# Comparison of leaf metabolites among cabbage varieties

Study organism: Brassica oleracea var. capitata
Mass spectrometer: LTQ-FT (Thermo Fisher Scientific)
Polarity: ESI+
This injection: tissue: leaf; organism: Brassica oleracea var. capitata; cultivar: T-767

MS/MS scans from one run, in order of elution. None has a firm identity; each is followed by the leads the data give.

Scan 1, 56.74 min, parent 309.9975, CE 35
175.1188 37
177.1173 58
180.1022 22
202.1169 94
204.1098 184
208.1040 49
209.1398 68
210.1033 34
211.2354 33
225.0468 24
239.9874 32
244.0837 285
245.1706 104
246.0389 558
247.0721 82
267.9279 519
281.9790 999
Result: Likely inorganic or metal-containing ion. This scan alone may not settle the call. Confidence 0.78.

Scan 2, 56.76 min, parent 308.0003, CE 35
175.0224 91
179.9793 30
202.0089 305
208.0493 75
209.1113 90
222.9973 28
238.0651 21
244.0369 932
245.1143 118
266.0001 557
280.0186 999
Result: Likely inorganic or metal-containing ion. This scan alone may not settle the call. Confidence 0.78.

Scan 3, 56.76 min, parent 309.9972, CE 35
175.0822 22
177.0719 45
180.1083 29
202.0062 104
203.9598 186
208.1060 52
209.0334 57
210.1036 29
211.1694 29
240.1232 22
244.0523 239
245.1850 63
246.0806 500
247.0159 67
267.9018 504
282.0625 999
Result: Likely inorganic or metal-containing ion. This scan alone may not settle the call. Confidence 0.78.

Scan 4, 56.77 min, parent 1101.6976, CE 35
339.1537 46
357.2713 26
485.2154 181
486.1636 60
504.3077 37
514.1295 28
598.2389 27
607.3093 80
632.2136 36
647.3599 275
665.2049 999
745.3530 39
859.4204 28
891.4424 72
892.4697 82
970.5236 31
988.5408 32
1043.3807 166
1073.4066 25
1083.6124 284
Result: [M+H]+ of C60H92N8O11; probably Aureobasidin A, CCC(C)C1NC(=O)C2CCCN2C(=O)C(Cc2ccccc2)N(C)C(=O)C(Cc2ccccc2)NC(=O)C(C(C)C)N(C)C(=O)C(C(C)CC)OC(=O)C(C(C)(C)O)N(C)C(=O)C(CC(C)C)NC(=O)C(C(C)C)N(C)C1=O or a near isomer. This scan alone may not settle the call. Confidence 0.84.
Possible structures for C60H92N8O11 [M+H]+ (probability): Aureobasidin A, CCC(C)C1NC(=O)C2CCCN2C(=O)C(Cc2ccccc2)N(C)C(=O)C(Cc2ccccc2)NC(=O)C(C(C)C)N(C)C(=O)C(C(C)CC)OC(=O)C(C(C)(C)O)N(C)C(=O)C(CC(C)C)NC(=O)C(C(C)C)N(C)C1=O: 41%; CCC(C)C1OC(=O)C(C(C)(C)O)N(C)C(=O)C(CC(C)C)NC(=O)C(C(C)C)N(C)C(=O)C(CC(C)C)NC(=O)C2CCCN2C(=O)C(Cc2ccccc2)N(C)C(=O)C(Cc2ccccc2)NC(=O)C(C(C)C)N(C)C1=O: 5%; something else: 54%

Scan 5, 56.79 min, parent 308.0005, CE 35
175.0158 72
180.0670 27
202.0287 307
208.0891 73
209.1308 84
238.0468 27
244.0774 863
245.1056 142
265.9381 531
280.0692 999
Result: Likely inorganic or metal-containing ion. This scan alone may not settle the call. Confidence 0.78.

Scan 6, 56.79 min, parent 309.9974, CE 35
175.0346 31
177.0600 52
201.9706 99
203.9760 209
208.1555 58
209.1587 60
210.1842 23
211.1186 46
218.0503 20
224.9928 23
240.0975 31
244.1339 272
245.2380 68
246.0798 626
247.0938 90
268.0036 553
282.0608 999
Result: Likely inorganic or metal-containing ion. This scan alone may not settle the call. Confidence 0.78.

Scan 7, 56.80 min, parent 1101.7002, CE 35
339.2431 60
391.3304 33
485.3048 169
486.3262 76
504.2542 34
514.3518 24
598.3175 22
607.3496 89
632.4001 24
647.3561 282
665.2612 999
745.2192 32
873.6097 22
891.4539 49 C45H63N8O11+
892.4545 80
970.5349 53
988.3730 41
1043.4061 188
1073.4526 23
1083.5742 269
Result: [M+H]+ of C60H92N8O11; probably Aureobasidin A, CCC(C)C1NC(=O)C2CCCN2C(=O)C(Cc2ccccc2)N(C)C(=O)C(Cc2ccccc2)NC(=O)C(C(C)C)N(C)C(=O)C(C(C)CC)OC(=O)C(C(C)(C)O)N(C)C(=O)C(CC(C)C)NC(=O)C(C(C)C)N(C)C1=O or a near isomer. This scan alone may not settle the call. Confidence 0.84.
Possible structures for C60H92N8O11 [M+H]+ (probability): Aureobasidin A, CCC(C)C1NC(=O)C2CCCN2C(=O)C(Cc2ccccc2)N(C)C(=O)C(Cc2ccccc2)NC(=O)C(C(C)C)N(C)C(=O)C(C(C)CC)OC(=O)C(C(C)(C)O)N(C)C(=O)C(CC(C)C)NC(=O)C(C(C)C)N(C)C1=O: 41%; CCC(C)C1OC(=O)C(C(C)(C)O)N(C)C(=O)C(CC(C)C)NC(=O)C(C(C)C)N(C)C(=O)C(CC(C)C)NC(=O)C2CCCN2C(=O)C(Cc2ccccc2)N(C)C(=O)C(Cc2ccccc2)NC(=O)C(C(C)C)N(C)C1=O: 5%; something else: 54%

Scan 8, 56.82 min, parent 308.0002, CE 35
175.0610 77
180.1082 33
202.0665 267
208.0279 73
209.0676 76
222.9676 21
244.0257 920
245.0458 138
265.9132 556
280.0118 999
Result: Likely inorganic or metal-containing ion. This scan alone may not settle the call. Confidence 0.78.

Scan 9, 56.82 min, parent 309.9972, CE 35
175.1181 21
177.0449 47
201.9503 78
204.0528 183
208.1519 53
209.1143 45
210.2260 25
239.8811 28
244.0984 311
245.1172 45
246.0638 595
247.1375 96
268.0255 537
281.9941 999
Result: Likely inorganic or metal-containing ion. This scan alone may not settle the call. Confidence 0.78.

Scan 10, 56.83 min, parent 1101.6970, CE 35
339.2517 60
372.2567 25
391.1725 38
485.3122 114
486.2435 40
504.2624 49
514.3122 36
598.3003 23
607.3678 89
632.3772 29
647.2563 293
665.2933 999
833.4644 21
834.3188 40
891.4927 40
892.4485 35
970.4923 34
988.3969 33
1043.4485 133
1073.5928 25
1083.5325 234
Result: Tentatively Aureobasidin A, CCC(C)C1NC(=O)C2CCCN2C(=O)C(Cc2ccccc2)N(C)C(=O)C(Cc2ccccc2)NC(=O)C(C(C)C)N(C)C(=O)C(C(C)CC)OC(=O)C(C(C)(C)O)N(C)C(=O)C(CC(C)C)NC(=O)C(C(C)C)N(C)C1=O or a related isomer (C60H92N8O11, [M+H]+). Confidence 0.56.
Possible structures for C60H92N8O11 [M+H]+ (probability): Aureobasidin A, CCC(C)C1NC(=O)C2CCCN2C(=O)C(Cc2ccccc2)N(C)C(=O)C(Cc2ccccc2)NC(=O)C(C(C)C)N(C)C(=O)C(C(C)CC)OC(=O)C(C(C)(C)O)N(C)C(=O)C(CC(C)C)NC(=O)C(C(C)C)N(C)C1=O: 56%; something else: 44%

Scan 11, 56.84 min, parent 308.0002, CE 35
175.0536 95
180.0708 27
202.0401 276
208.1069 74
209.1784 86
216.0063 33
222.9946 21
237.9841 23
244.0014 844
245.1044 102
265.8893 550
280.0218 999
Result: Likely inorganic or metal-containing ion. This scan alone may not settle the call. Confidence 0.78.

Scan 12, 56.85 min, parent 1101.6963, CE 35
339.2687 66
372.2271 41
391.2667 24
485.3054 250
486.3532 91
504.2299 50
514.4315 28
536.2556 28
598.4081 40
607.4077 115
619.4046 26
632.3354 50
637.3748 28
647.3285 310
664.8049 103
665.4064 999
745.5885 21
833.2784 22
834.1757 28
859.3975 23
875.0911 27
891.5654 86
892.4851 71 C46H66N7O11+
970.4783 52
988.4265 37
1043.3984 199
1073.6201 36
1083.5344 354
Result: Tentatively Aureobasidin A, CCC(C)C1NC(=O)C2CCCN2C(=O)C(Cc2ccccc2)N(C)C(=O)C(Cc2ccccc2)NC(=O)C(C(C)C)N(C)C(=O)C(C(C)CC)OC(=O)C(C(C)(C)O)N(C)C(=O)C(CC(C)C)NC(=O)C(C(C)C)N(C)C1=O or a related isomer (C60H92N8O11, [M+H]+). Confidence 0.51.
Possible structures for C60H92N8O11 [M+H]+ (probability): Aureobasidin A, CCC(C)C1NC(=O)C2CCCN2C(=O)C(Cc2ccccc2)N(C)C(=O)C(Cc2ccccc2)NC(=O)C(C(C)C)N(C)C(=O)C(C(C)CC)OC(=O)C(C(C)(C)O)N(C)C(=O)C(CC(C)C)NC(=O)C(C(C)C)N(C)C1=O: 51%; CCC(C)C1OC(=O)C(C(C)(C)O)N(C)C(=O)C(CC(C)C)NC(=O)C(C(C)C)N(C)C(=O)C(CC(C)C)NC(=O)C2CCCN2C(=O)C(Cc2ccccc2)N(C)C(=O)C(Cc2ccccc2)NC(=O)C(C(C)C)N(C)C1=O: 6%; something else: 43%

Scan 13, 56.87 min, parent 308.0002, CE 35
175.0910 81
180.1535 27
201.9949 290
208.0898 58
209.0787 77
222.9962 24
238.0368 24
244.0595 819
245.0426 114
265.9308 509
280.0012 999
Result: Likely inorganic or metal-containing ion. This scan alone may not settle the call. Confidence 0.78.

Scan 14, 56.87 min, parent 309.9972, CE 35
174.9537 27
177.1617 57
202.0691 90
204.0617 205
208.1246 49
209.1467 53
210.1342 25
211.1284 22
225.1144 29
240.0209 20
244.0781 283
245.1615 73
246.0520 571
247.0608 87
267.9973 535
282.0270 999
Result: Likely inorganic or metal-containing ion. This scan alone may not settle the call. Confidence 0.78.

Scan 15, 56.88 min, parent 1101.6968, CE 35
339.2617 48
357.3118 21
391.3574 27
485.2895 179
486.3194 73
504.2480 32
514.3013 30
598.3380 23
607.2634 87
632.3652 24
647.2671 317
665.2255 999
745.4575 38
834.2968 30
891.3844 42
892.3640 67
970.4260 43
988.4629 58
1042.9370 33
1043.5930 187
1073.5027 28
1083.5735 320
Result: [M+H]+ of C60H92N8O11; probably Aureobasidin A, CCC(C)C1NC(=O)C2CCCN2C(=O)C(Cc2ccccc2)N(C)C(=O)C(Cc2ccccc2)NC(=O)C(C(C)C)N(C)C(=O)C(C(C)CC)OC(=O)C(C(C)(C)O)N(C)C(=O)C(CC(C)C)NC(=O)C(C(C)C)N(C)C1=O or a near isomer. This scan alone may not settle the call. Confidence 0.84.
Possible structures for C60H92N8O11 [M+H]+ (probability): Aureobasidin A, CCC(C)C1NC(=O)C2CCCN2C(=O)C(Cc2ccccc2)N(C)C(=O)C(Cc2ccccc2)NC(=O)C(C(C)C)N(C)C(=O)C(C(C)CC)OC(=O)C(C(C)(C)O)N(C)C(=O)C(CC(C)C)NC(=O)C(C(C)C)N(C)C1=O: 41%; CCC(C)C1OC(=O)C(C(C)(C)O)N(C)C(=O)C(CC(C)C)NC(=O)C(C(C)C)N(C)C(=O)C(CC(C)C)NC(=O)C2CCCN2C(=O)C(Cc2ccccc2)N(C)C(=O)C(Cc2ccccc2)NC(=O)C(C(C)C)N(C)C1=O: 5%; something else: 54%
